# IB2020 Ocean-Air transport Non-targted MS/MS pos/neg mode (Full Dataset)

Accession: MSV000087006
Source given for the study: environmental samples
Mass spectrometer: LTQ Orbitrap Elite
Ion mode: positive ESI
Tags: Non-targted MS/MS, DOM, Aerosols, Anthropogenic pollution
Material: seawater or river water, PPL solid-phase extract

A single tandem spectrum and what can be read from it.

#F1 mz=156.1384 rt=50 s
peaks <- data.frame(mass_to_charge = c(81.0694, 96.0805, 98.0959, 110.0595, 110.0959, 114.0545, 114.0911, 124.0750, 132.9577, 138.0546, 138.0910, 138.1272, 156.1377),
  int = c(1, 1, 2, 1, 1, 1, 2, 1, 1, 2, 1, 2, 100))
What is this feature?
The ion is C9H18NO+. (p = 0.99).
Peak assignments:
- 156.1377 C9H18NO+ (precursor)
- 138.1272 C9H16N+ loss of H2O
- 114.0911 C6H12NO+ loss of C3H6
- 110.0959 C7H12N+ loss of C2H6O
- 98.0959 C6H12N+ loss of C3H6O
- 96.0805 C6H10N+ loss of C3H8O
- 81.0694 C6H9+ loss of C3H9NO
